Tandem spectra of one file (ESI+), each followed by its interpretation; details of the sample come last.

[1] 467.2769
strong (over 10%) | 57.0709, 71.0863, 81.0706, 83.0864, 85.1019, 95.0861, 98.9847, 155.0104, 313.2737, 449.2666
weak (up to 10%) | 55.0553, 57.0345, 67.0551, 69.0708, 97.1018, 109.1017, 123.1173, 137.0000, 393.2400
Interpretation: Tentative composition C22H44O8P+. Class: Glycerophospholipids. (p = 0.68). Collision energy 27.5.
Fragment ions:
- m/z 449.2666 C22H42O7P+ loss of H2O
- m/z 393.2400 C19H38O6P+ loss of C3H6O2
- m/z 313.2737 C19H37O3+
- m/z 155.0104 C3H8O5P+
- m/z 137.0000 C3H6O4P+
- m/z 123.1173 C9H15+
- m/z 109.1017 C8H13+
- m/z 98.9847 H4O4P+
- m/z 97.1018 C7H13+
- m/z 95.0861 C7H11+
- m/z 85.1019 C6H13+
- m/z 83.0864 C6H11+
- m/z 81.0706 C6H9+
- m/z 71.0863 C5H11+
- m/z 69.0708 C5H9+
- m/z 67.0551 C5H7+
- m/z 57.0709 C4H9+
- m/z 57.0345 C3H5O+

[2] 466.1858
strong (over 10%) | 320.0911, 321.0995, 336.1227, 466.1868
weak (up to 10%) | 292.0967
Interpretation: Tentative composition C26H28NO7+. (p = 0.57). Collision energy 27.5.
Fragment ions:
- m/z 466.1868 C26H28NO7+ (precursor)
- m/z 336.1227 C20H18NO4+
- m/z 321.0995 C19H15NO4+•
- m/z 320.0911 C19H14NO4+
- m/z 292.0967 C18H14NO3+
Ranked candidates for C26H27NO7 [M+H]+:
- C=CCOc1ccc(C=C2C(=O)N(c3ccc(OC)c(OC)c3)C(C)=C2C(=O)OC)cc1OC, p=0.20
- something else, p=0.80

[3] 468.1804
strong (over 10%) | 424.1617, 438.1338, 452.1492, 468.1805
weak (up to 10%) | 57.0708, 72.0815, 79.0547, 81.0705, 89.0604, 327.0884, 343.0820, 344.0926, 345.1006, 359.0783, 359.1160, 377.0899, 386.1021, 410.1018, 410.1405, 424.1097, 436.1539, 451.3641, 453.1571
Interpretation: Tentative composition C29H26NO5+. (p = 0.84). Collision energy 27.5.
Fragment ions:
- m/z 468.1805 C29H26NO5+ (precursor)
- m/z 453.1571 C28H23NO5+•
- m/z 452.1492 C28H22NO5+ loss of CH4
- m/z 438.1338 C27H20NO5+ loss of C2H6
- m/z 436.1539 C28H22NO4+ loss of CH4O
- m/z 410.1405 C26H20NO4+ loss of C3H6O
- m/z 410.1018 C25H16NO5+ loss of C4H10
- m/z 386.1021 C23H16NO5+ loss of C6H10
- m/z 345.1006 C21H15NO4+•
- m/z 344.0926 C21H14NO4+
- m/z 81.0705 C6H9+
- m/z 79.0547 C6H7+
- m/z 72.0815 C4H10N+
- m/z 57.0708 C4H9+

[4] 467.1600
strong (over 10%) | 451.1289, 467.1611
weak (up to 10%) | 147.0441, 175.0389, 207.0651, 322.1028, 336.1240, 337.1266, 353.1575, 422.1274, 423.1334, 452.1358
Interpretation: Tentative formulas, best first: C20H27N4O7S+ 0.20. Collision energy 27.5.

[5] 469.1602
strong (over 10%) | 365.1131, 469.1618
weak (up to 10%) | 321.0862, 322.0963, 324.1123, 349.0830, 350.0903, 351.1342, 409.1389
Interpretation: Tentative composition C24H25N2O8+. (p = 0.73). Collision energy 27.5.
Fragment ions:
- m/z 469.1618 C24H25N2O8+ (precursor)
- m/z 409.1389 C22H21N2O6+ loss of C2H4O2
- m/z 365.1131 C20H17N2O5+
- m/z 351.1342 C20H19N2O4+
- m/z 349.0830 C19H13N2O5+
- m/z 321.0862 C18H13N2O4+
Ranked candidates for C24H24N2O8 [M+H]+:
- COC(=O)c1nc(-c2ccc(OC)c(OC)c2)nc(C(=O)OC)c1-c1ccc(OC)c(OC)c1, p=0.26
- COC(=O)c1nc(-c2cc(OC)cc(OC)c2)nc(C(=O)OC)c1-c1cc(OC)cc(OC)c1, p=0.07
- COC(=O)c1c(-c2ccc(OC)c(OCC3OCCO3)c2)nn(-c2ccccc2)c1C(=O)OC, p=0.04
- something else, p=0.63

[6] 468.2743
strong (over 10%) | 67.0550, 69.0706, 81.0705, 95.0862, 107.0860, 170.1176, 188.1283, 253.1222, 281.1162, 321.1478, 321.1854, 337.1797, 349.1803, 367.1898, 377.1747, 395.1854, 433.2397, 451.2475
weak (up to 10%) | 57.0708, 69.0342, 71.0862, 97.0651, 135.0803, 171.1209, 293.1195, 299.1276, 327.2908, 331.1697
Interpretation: Tentative composition C28H38NO5+. (p = 0.89). Collision energy 27.5.
Fragment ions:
- m/z 451.2475 C28H35O5+ loss of NH3
- m/z 395.1854 C24H27O5+ loss of C4H11N
- m/z 367.1898 C23H27O4+
- m/z 349.1803 C23H25O3+
- m/z 337.1797 C22H25O3+
- m/z 321.1854 C22H25O2+
- m/z 321.1478 C21H21O3+
- m/z 299.1276 C18H19O4+
- m/z 281.1162 C18H17O3+
- m/z 253.1222 C17H17O2+
- m/z 188.1283 C9H18NO3+
- m/z 170.1176 C9H16NO2+
- m/z 135.0803 C9H11O+
- m/z 107.0860 C8H11+
- m/z 97.0651 C6H9O+
- m/z 95.0862 C7H11+
- m/z 81.0705 C6H9+
- m/z 71.0862 C5H11+
- m/z 69.0706 C5H9+
- m/z 69.0342 C4H5O+
- m/z 67.0550 C5H7+
- m/z 57.0708 C4H9+

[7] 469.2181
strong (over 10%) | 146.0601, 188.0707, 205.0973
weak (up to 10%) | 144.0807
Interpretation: Tentative formulas, best first: C22H33N2O9+ 0.68. Assuming C22H33N2O9+: assigned ions: 205.0973 C11H13N2O2+, 188.0707 C11H10NO2+, 146.0601 C9H8NO+, 144.0807 C10H10N+. Collision energy 27.5.

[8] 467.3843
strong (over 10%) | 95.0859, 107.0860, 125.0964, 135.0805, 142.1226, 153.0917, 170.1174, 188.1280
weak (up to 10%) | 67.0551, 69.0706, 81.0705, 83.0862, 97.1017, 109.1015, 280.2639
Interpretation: Tentative composition C27H51N2O4+. (p = 0.71). Collision energy 27.5.
Fragment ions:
- m/z 280.2639 C18H34NO+
- m/z 188.1280 C9H18NO3+
- m/z 170.1174 C9H16NO2+
- m/z 153.0917 C9H13O2+
- m/z 142.1226 C8H16NO+
- m/z 135.0805 C9H11O+
- m/z 125.0964 C8H13O+
- m/z 109.1015 C8H13+
- m/z 107.0860 C8H11+
- m/z 97.1017 C7H13+
- m/z 95.0859 C7H11+
- m/z 83.0862 C6H11+
- m/z 81.0705 C6H9+
- m/z 69.0706 C5H9+
- m/z 67.0551 C5H7+

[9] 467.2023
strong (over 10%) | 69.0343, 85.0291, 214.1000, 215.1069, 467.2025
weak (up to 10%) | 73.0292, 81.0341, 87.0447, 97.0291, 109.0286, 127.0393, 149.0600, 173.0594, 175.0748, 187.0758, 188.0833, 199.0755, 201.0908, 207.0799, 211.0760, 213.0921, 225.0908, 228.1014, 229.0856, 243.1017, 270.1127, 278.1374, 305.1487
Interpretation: Mass differences fit C6H10O5 to 305.1487. By mass alone: 127.0393 C6H7O3+, 109.0286 C6H5O2+, 97.0291 C5H5O2+, 87.0447 C4H7O2+, 85.0291 C4H5O2+, 81.0341 C5H5O+. Collision energy 27.5.

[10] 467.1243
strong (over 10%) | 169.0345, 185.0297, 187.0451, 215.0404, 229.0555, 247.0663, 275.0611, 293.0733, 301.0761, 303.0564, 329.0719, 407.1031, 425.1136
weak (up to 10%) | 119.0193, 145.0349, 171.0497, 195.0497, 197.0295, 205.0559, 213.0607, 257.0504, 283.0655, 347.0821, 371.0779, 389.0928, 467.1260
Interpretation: Mass differences fit C2H2O to 425.1136, C2H4O2 to 407.1031. Collision energy 27.5.

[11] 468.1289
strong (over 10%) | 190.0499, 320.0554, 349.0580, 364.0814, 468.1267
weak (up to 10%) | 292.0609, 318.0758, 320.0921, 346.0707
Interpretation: Tentative formulas, best first: C24H22NO9+ 0.85. Assuming C24H22NO9+: assigned ions: 364.0814 C20H14NO6+, 346.0707 C20H12NO5+, 320.0921 C19H14NO4+, 320.0554 C18H10NO5+, 318.0758 C19H12NO4+, 292.0609 C17H10NO4+, 190.0499 C10H8NO3+. Collision energy 27.5.

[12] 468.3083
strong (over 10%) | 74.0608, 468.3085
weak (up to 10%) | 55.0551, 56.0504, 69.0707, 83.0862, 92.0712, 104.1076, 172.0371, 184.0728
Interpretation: Tentative composition C22H47NO7P+. This spectrum alone may not be enough to confirm it. (p = 0.65). Collision energy 27.5.
Fragment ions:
- m/z 468.3085 C22H47NO7P+ (precursor)
- m/z 184.0728 C5H15NO4P+
- m/z 172.0371 C3H11NO5P+
- m/z 104.1076 C5H14NO+
- m/z 92.0712 C3H10NO2+
- m/z 83.0862 C6H11+
- m/z 74.0608 C3H8NO+
- m/z 69.0707 C5H9+
- m/z 56.0504 C3H6N+
- m/z 55.0551 C4H7+

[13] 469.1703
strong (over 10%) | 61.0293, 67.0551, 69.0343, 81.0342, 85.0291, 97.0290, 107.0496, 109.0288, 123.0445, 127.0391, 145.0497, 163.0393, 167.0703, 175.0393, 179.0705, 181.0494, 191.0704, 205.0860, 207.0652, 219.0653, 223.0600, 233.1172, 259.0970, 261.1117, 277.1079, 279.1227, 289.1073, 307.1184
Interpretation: Likely formula C22H28O11 ([M+H]+, ion C22H29O11+). (p = 0.82). Collision energy 27.5.
Fragment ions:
- m/z 307.1184 C16H19O6+
- m/z 289.1073 C16H17O5+
- m/z 279.1227 C15H19O5+
- m/z 277.1079 C15H17O5+
- m/z 261.1117 C15H17O4+
- m/z 259.0970 C15H15O4+
- m/z 233.1172 C14H17O3+
- m/z 223.0600 C11H11O5+
- m/z 219.0653 C12H11O4+
- m/z 207.0652 C11H11O4+
- m/z 205.0860 C12H13O3+
- m/z 191.0704 C11H11O3+
- m/z 181.0494 C9H9O4+
- m/z 179.0705 C10H11O3+
- m/z 175.0393 C10H7O3+
- m/z 167.0703 C9H11O3+
- m/z 163.0393 C9H7O3+
- m/z 145.0497 C6H9O4+
- m/z 127.0391 C6H7O3+
- m/z 123.0445 C7H7O2+
- m/z 109.0288 C6H5O2+
- m/z 107.0496 C7H7O+
- m/z 97.0290 C5H5O2+
- m/z 85.0291 C4H5O2+
- m/z 81.0342 C5H5O+
- m/z 69.0343 C4H5O+
- m/z 67.0551 C5H7+
- m/z 61.0293 C2H5O2+

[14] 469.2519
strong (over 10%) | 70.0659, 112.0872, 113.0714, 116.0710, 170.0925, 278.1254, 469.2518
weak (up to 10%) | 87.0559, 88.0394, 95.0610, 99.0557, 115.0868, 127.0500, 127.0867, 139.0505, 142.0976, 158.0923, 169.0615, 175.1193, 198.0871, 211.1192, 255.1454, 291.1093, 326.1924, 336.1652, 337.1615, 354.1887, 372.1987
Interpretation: By mass alone: 170.0925 C7H12N3O2+, 158.0923 C6H12N3O2+, 142.0976 C6H12N3O+, 139.0505 C6H7N2O2+, 127.0867 C6H11N2O+, 116.0710 C5H10NO2+, 115.0868 C5H11N2O+, 113.0714 C5H9N2O+, 112.0872 C5H10N3+, 99.0557 C4H7N2O+, 87.0559 C3H7N2O+. Collision energy 27.5.

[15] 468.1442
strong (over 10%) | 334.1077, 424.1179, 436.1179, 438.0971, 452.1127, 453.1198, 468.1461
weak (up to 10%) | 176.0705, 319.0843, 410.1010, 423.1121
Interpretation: Tentative formulas, best first: C28H22NO6+ 0.79. Assuming C28H22NO6+: fragments: 452.1127 C27H18NO6+, 438.0971 C26H16NO6+, 436.1179 C27H18NO5+, 424.1179 C26H18NO5+, 410.1010 C25H16NO5+, 334.1077 C20H16NO4+, 176.0705 C10H10NO2+. Mass differences fit CH4O to 436.1179. Collision energy 27.5.

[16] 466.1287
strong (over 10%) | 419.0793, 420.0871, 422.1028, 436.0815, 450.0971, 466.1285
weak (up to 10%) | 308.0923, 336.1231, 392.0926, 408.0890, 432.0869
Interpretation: Tentative composition C28H20NO6+. (p = 0.58). Collision energy 27.5.
Fragment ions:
- m/z 466.1285 C28H20NO6+ (precursor)
- m/z 450.0971 C27H16NO6+ loss of CH4
- m/z 436.0815 C26H14NO6+ loss of C2H6
- m/z 432.0869 C27H14NO5+ loss of CH6O
- m/z 422.1028 C26H16NO5+ loss of C2H4O
- m/z 420.0871 C26H14NO5+ loss of C2H6O
- m/z 392.0926 C25H14NO4+ loss of C3H6O2
- m/z 308.0923 C18H14NO4+

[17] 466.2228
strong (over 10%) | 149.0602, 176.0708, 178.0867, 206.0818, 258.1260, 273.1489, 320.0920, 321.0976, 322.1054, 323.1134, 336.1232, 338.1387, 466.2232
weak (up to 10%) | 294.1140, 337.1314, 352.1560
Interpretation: Tentative composition C27H32NO6+. (p = 0.62). Collision energy 27.5.
Fragment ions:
- m/z 466.2232 C27H32NO6+ (precursor)
- m/z 352.1560 C21H22NO4+
- m/z 338.1387 C20H20NO4+
- m/z 336.1232 C20H18NO4+
- m/z 320.0920 C19H14NO4+
- m/z 273.1489 C17H21O3+
- m/z 258.1260 C16H18O3+•
- m/z 206.0818 C11H12NO3+
- m/z 178.0867 C10H12NO2+
- m/z 176.0708 C10H10NO2+
- m/z 149.0602 C9H9O2+

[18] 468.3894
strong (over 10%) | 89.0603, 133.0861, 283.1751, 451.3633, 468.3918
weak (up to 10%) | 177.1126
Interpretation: Likely formula C24H50O7 ([M+NH4]+, ion C24H54NO7+). (p = 0.88). Collision energy 27.5.
Fragment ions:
- m/z 468.3918 C24H54NO7+ (precursor)
- m/z 451.3633 C24H51O7+ loss of NH3
- m/z 283.1751 C12H27O7+
Ranked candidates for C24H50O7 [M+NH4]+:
- Hexaethylene glycol monododecyl ether, CCCCCCCCCCCCOCCOCCOCCOCCOCCOCCO, p=0.15
- CCCCCCCCCCC(C)OCCOCCOCCOCCOCCOCCO (in silico), p=0.05
- CCCCCCCC(CCCC)OCCOCCOCCOCCOCCOCCO, p=0.04
- something else, p=0.76

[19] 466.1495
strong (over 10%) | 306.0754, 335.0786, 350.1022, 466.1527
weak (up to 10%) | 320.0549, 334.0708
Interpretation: Tentative formulas, best first: C25H24NO8+ 0.84; C17H28N3O10S+ 0.12. Assuming C25H24NO8+: main product ions: 350.1022 C20H16NO5+, 334.0708 C19H12NO5+, 320.0549 C18H10NO5+, 306.0754 C18H12NO4+. Collision energy 27.5.

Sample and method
Species named by the depositors: Coptis chinensis
Instrument: Q Exactive
Study: Reference metabolome of Coptis chinensis, several tissues, redundant spectra removed
